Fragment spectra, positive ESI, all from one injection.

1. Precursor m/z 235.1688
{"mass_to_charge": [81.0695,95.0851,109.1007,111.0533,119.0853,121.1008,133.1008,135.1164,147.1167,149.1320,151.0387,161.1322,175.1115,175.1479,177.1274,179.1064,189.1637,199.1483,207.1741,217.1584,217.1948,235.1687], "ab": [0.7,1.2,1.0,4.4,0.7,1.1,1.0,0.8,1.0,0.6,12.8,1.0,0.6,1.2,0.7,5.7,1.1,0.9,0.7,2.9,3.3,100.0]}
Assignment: C15H23O2+; most likely C15H22O2 as [M+H]+. No structure assigned. Elutes at 9.4 min.

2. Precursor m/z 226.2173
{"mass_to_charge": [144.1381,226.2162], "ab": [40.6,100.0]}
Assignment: C14H28NO+; most likely C14H27NO as [M+H]+. No structure assigned. Confidence 0.87. Elutes at 9.1 min.
Fragment ions: 144.1381: C8H18NO+ loss of C6H10; 226.2162: C14H28NO+ precursor

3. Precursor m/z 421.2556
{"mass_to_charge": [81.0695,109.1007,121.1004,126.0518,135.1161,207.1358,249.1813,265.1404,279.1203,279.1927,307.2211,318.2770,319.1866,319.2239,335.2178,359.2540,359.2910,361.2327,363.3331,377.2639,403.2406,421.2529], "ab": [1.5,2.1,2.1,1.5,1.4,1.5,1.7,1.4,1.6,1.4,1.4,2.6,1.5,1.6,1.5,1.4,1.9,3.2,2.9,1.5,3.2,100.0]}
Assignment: Ion formula probably C22H38NaO6+. Confidence 0.75. Elutes at 9.2 min.
Fragment ions: 81.0695: C6H9+; 109.1007: C8H13+; 121.1004: C9H13+; 135.1161: C10H15+; 207.1358: C11H20NaO2+; 249.1813: C14H26NaO2+; 265.1404: C13H22NaO4+; 279.1203: C13H20NaO5+; 279.1927: C15H28NaO3+; 319.1866: C17H28NaO4+; 319.2239: C18H32NaO3+; 335.2178: C18H32NaO4+ loss of C4H6O2; 359.2540: C21H36NaO3+ loss of CH2O3; 421.2529: C22H38NaO6+ precursor

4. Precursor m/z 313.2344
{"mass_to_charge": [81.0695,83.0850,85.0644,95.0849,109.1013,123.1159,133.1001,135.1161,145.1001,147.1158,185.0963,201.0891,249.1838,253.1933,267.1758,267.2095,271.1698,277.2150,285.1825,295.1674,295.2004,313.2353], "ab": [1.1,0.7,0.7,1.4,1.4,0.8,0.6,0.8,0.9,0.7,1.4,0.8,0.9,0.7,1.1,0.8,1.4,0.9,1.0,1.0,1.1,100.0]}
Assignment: Ion formula C16H34NaO4+; adduct and structure open. This ion alone may not settle the call. Elutes at 9.5 min.

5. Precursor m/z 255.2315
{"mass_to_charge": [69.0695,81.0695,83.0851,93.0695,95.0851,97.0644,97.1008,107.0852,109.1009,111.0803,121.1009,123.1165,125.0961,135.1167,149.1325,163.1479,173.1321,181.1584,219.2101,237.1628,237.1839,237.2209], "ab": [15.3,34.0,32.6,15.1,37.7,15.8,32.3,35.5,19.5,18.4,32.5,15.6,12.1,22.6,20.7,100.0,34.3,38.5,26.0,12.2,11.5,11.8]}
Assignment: Ion formula C16H31O2+; adduct and structure open. Confidence 1.00. Elutes at 9.2 min.
Fragment ions: 69.0695: C5H9+; 81.0695: C6H9+; 83.0851: C6H11+; 93.0695: C7H9+; 95.0851: C7H11+; 97.0644: C6H9O+; 97.1008: C7H13+; 107.0852: C8H11+; 109.1009: C8H13+; 111.0803: C7H11O+; 121.1009: C9H13+; 123.1165: C9H15+; 125.0961: C8H13O+; 135.1167: C10H15+; 181.1584: C12H21O+ loss of C4H10O; 219.2101: C16H27+ loss of 2 H2O; 237.2209: C16H29O+ loss of H2O

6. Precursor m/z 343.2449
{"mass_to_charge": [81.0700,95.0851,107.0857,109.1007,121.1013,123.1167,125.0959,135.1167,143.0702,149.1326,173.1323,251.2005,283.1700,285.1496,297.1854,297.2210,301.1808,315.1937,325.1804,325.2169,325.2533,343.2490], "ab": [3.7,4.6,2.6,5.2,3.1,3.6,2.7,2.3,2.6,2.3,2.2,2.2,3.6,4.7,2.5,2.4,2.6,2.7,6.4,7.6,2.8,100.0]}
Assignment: Low-mass fragments fit 173.1323 C13H17+, 149.1326 C11H17+, 143.0702 C7H11O3+, 135.1167 C10H15+, 125.0959 C8H13O+, 123.1167 C9H15+, 121.1013 C9H13+, 109.1007 C8H13+, 107.0857 C8H11+, 95.0851 C7H11+, 81.0700 C6H9+. Elutes at 9.1 min.

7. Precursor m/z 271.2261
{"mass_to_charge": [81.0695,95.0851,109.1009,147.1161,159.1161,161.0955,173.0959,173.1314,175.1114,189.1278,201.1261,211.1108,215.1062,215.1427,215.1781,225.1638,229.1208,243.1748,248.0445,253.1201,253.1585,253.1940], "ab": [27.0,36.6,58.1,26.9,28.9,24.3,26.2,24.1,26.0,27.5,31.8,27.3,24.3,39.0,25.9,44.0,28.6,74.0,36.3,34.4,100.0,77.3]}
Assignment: Ion formula probably C16H31O3+. This scan alone may not settle the call. Elutes at 9.3 min.

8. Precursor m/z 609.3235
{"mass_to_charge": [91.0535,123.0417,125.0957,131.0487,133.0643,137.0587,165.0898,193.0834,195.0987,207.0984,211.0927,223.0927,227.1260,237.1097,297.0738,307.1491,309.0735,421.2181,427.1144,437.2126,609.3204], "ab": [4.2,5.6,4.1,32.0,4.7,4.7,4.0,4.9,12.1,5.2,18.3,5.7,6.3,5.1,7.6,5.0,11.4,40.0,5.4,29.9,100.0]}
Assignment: Low-mass fragments fit 125.0957 C8H13O+, 91.0535 C7H7+. Elutes at 8.9 min.

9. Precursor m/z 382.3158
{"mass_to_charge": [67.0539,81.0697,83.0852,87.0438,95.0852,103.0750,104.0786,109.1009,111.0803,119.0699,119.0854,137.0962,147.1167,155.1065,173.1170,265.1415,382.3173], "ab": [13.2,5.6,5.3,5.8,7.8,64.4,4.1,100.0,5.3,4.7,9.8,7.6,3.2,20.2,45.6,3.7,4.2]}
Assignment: Low-mass fragments fit 173.1170 C9H17O3+, 155.1065 C9H15O2+, 137.0962 C9H13O+, 119.0854 C9H11+, 111.0803 C7H11O+, 109.1009 C8H13+, 103.0750 C5H11O2+, 95.0852 C7H11+, 87.0438 C4H7O2+, 83.0852 C6H11+, 81.0697 C6H9+, 67.0539 C5H7+. Elutes at 8.9 min.

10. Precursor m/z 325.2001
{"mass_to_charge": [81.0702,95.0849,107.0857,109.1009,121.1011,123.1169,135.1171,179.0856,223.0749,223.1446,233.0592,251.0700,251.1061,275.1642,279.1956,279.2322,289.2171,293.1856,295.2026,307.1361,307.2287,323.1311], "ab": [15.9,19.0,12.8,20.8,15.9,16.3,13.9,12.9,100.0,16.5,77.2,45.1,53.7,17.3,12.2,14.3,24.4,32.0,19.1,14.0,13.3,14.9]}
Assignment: Ion formula C18H29O5+; adduct and structure open. This scan alone may not settle the call. Elutes at 9.4 min.

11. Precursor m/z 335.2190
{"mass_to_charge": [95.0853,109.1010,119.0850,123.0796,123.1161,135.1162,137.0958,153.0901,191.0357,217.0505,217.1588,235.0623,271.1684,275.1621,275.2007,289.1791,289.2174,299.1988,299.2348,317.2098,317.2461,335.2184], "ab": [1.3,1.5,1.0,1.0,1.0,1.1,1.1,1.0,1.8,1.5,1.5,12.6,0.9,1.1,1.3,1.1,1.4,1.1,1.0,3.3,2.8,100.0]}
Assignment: Ion formula probably C18H32NaO4+. Elutes at 8.9 min.

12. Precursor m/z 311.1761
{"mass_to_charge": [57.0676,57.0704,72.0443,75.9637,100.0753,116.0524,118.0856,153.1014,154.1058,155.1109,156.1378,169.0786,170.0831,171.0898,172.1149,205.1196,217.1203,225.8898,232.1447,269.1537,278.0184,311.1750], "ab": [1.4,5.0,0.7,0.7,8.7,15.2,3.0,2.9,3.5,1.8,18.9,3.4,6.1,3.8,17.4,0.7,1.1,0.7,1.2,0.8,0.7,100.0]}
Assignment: Low-mass fragments fit 156.1378 C9H18NO+, 153.1014 C8H13N2O+, 118.0856 C5H12NO2+, 100.0753 C5H10NO+. Elutes at 9.3 min.

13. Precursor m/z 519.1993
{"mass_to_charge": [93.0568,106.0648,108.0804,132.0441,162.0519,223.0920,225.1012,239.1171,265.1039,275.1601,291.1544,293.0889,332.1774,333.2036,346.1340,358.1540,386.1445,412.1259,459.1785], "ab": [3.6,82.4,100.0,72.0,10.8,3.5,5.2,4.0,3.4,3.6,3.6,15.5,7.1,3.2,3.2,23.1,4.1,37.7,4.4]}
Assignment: C29H26F3N4O2+; most likely C29H25F3N4O2 as [M+H]+. No structure assigned. Likely class: Benzene and substituted derivatives. Confidence 0.84. Elutes at 9.5 min.
Fragment ions: 106.0648: C7H8N+; 108.0804: C7H10N+; 132.0441: C8H6NO+; 162.0519: C7H7F3N+; 225.1012: C14H13N2O+; 358.1540: C22H20N3O2+; 386.1445: C24H18F2N3+; 459.1785: C27H22F3N4+ loss of C2H4O2

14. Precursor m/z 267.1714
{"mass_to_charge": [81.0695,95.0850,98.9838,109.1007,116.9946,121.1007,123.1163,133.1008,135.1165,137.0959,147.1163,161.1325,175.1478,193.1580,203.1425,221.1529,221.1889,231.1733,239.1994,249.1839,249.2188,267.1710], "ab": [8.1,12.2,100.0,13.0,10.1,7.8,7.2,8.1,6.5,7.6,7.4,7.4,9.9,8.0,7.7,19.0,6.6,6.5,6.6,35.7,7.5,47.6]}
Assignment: Ion formula probably C12H28O4P+. Confidence 0.56. Elutes at 9.2 min.
Fragment ions: 81.0695: C6H9+; 95.0850: C7H11+; 98.9838: H4O4P+; 109.1007: C8H13+; 121.1007: C9H13+; 123.1163: C9H15+; 133.1008: C10H13+; 135.1165: C10H15+; 137.0959: C9H13O+; 147.1163: C11H15+; 161.1325: C12H17+; 267.1710: C12H28O4P+ precursor

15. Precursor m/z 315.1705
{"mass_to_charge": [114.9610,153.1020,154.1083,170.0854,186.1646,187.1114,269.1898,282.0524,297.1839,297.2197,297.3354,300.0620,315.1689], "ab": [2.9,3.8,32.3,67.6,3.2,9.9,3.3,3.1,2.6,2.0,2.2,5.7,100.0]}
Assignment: Low-mass fragments fit 154.1083 C6H12N5+, 153.1020 C8H13N2O+. Elutes at 9.4 min.

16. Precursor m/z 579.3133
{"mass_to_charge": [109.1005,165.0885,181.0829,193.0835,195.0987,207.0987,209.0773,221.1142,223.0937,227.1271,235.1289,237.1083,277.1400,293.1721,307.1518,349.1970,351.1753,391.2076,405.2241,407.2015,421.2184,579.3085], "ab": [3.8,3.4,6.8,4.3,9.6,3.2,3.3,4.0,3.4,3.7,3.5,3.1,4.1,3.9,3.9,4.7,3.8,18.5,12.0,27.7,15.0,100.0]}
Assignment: Low-mass fragments fit 109.1005 C8H13+. Elutes at 9.1 min.

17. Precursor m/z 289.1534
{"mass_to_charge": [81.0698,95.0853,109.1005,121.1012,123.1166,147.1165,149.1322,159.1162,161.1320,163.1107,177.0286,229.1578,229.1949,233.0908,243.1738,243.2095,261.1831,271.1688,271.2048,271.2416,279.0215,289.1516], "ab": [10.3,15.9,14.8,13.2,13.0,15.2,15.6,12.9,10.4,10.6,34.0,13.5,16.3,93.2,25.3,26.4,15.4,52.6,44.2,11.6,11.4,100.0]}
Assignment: C12H27NaO4P+; most likely C12H27O4P as [M+Na]+. No structure assigned. Elutes at 9.2 min.

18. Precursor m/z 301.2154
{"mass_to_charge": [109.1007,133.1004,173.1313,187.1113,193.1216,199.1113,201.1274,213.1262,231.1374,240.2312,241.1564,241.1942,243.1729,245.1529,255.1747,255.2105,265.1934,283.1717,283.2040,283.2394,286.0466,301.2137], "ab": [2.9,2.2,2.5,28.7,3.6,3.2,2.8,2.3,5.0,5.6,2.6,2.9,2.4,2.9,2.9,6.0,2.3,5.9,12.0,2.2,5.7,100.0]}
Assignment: Mass differences fit H2O to 283.2040, CH2O2 to 255.2105, C4H8 to 245.1529, C2H4O2 to 241.1942. Low-mass fragments fit 133.1004 C10H13+, 109.1007 C8H13+. Elutes at 9.3 min.

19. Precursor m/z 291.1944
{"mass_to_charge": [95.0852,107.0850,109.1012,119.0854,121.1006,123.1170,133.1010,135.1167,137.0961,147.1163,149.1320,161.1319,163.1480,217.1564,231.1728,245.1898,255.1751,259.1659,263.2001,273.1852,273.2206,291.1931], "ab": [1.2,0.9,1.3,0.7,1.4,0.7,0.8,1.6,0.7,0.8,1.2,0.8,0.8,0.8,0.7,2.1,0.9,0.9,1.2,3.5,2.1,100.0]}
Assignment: Mass differences fit CO to 263.2001, CH2O2 to 245.1898, C2H4O2 to 231.1728. Low-mass fragments fit 163.1480 C12H19+, 161.1319 C12H17+, 149.1320 C11H17+, 147.1163 C11H15+, 137.0961 C9H13O+, 135.1167 C10H15+, 133.1010 C10H13+, 123.1170 C9H15+, 121.1006 C9H13+, 119.0854 C9H11+, 109.1012 C8H13+, 107.0850 C8H11+, 95.0852 C7H11+. Elutes at 9.0 min.

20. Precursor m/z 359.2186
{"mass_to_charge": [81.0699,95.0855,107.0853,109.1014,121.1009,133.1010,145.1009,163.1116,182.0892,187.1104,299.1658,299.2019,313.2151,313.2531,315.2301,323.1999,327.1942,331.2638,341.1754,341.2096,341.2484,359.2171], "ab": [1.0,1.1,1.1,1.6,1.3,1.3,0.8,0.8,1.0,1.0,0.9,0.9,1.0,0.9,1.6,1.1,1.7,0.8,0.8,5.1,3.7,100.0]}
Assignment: Ion formula C20H32NaO4+; adduct and structure open. Elutes at 9.3 min.

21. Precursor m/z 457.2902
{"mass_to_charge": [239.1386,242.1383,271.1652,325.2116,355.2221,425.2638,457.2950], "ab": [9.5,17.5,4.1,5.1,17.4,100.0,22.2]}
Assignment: Ion formula probably C23H41N2O7+. Confidence 0.64. Elutes at 9.5 min.
Fragment ions: 239.1386: C12H19N2O3+; 242.1383: C12H20NO4+; 271.1652: C13H23N2O4+; 325.2116: C17H29N2O4+; 355.2221: C18H31N2O5+; 425.2638: C22H37N2O6+ loss of CH4O; 457.2950: C23H41N2O7+ precursor

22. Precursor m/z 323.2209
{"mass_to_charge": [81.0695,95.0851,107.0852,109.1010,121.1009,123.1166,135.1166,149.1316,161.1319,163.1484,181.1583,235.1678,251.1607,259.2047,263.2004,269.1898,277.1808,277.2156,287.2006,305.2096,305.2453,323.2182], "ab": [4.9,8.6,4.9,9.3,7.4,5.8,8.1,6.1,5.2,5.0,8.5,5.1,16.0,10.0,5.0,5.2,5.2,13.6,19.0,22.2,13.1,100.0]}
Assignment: Mass differences fit H2O to 305.2096, 2 H2O to 287.2006, CH2O2 to 277.2156, CH2O2 + H2O to 259.2047. Low-mass fragments fit 161.1319 C12H17+, 135.1166 C10H15+, 123.1166 C9H15+, 121.1009 C9H13+, 109.1010 C8H13+, 107.0852 C8H11+, 95.0851 C7H11+, 81.0695 C6H9+. Elutes at 9.2 min.

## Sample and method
Source given for the study: environmental samples
Mass spectrometer: LTQ Orbitrap Elite
Study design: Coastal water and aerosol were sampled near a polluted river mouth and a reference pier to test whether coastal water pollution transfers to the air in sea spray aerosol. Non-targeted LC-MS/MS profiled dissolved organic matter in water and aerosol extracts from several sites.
Sample: setting: coastal air; latitude and longitude as deposited: 32.87 N, 117.25 W; method: LC-MS/MS positive mode, LTQ Orbitrap Elite; material: aerosol
Title: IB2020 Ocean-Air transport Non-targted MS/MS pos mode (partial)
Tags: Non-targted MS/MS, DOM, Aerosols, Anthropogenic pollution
